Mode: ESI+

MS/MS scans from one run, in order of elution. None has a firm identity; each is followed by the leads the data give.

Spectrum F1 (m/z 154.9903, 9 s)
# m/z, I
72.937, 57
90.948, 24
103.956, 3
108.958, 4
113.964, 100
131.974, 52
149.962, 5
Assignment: Likely inorganic or metal-containing ion. Confidence 0.80.

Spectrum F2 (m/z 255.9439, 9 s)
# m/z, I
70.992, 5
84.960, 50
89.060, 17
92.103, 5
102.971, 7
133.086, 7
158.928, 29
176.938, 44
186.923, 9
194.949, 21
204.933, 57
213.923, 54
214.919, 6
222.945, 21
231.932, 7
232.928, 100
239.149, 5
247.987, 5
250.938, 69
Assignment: Likely inorganic or metal-containing ion. Confidence 0.80.

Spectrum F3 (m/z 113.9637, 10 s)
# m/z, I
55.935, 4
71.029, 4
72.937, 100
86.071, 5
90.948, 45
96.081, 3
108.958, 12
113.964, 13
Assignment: Likely iron adduct ion: FeC2H4NO+. Confidence 0.97.

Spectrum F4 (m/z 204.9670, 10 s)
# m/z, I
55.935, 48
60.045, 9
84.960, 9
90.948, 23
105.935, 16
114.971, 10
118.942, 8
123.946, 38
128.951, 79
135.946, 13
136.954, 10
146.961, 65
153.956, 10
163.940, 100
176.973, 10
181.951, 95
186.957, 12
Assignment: Likely inorganic or metal-containing ion. Confidence 0.80.

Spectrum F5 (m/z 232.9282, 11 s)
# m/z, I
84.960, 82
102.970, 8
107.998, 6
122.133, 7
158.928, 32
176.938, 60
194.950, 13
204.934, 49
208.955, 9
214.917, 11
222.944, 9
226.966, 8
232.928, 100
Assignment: Likely inorganic or metal-containing ion. Confidence 0.80.

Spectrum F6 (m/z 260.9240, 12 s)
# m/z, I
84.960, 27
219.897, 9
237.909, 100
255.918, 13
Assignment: Likely inorganic or metal-containing ion. Confidence 0.80.

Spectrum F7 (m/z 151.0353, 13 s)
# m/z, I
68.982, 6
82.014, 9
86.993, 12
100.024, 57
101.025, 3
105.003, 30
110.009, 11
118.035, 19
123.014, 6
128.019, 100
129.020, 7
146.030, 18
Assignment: Likely magnesium adduct ion: MgC5H7N2O2+. Confidence 0.79.

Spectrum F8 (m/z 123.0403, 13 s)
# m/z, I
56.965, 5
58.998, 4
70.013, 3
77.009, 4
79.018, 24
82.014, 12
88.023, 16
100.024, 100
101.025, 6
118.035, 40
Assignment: Likely magnesium adduct ion: MgC4H7N2O+. A better scan would help confirm this. Confidence 0.85.

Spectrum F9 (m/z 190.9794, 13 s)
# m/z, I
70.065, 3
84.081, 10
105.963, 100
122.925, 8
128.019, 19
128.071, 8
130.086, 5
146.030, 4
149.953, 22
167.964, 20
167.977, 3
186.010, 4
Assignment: Likely inorganic or metal-containing ion. Confidence 0.80.

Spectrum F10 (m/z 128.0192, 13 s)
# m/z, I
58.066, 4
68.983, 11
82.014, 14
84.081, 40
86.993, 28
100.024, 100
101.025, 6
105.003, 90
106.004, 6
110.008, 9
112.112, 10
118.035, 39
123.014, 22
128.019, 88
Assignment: Likely magnesium adduct ion: MgC3H6NO3+. Confidence 0.73.

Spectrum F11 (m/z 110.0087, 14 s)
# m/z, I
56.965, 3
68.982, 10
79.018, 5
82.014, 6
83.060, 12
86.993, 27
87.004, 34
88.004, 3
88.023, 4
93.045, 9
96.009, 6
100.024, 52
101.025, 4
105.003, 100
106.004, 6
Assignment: Likely magnesium adduct ion: MgC3H4NO2+. Confidence 0.88.

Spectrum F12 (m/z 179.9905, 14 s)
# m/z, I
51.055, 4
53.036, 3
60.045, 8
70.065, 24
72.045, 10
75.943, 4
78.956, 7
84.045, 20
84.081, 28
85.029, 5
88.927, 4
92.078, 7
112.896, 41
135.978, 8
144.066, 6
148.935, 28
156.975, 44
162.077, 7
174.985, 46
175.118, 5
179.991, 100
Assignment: Likely inorganic or metal-containing ion. A better scan would help confirm this. Confidence 0.78.

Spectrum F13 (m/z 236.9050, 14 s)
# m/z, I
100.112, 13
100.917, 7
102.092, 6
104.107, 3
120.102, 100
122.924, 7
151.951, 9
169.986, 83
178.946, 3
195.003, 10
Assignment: No confident match or formula.

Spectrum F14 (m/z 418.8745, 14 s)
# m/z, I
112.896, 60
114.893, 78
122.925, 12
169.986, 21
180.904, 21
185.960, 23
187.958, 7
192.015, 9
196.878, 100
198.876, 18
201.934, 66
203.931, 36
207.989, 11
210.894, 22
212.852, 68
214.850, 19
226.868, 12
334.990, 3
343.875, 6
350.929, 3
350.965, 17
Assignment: Likely inorganic or metal-containing ion. Confidence 0.80.

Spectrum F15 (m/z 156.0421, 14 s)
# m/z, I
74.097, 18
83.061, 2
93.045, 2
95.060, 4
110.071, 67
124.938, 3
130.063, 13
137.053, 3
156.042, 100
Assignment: Likely inorganic or metal-containing ion. A better scan would help confirm this. Confidence 0.78.
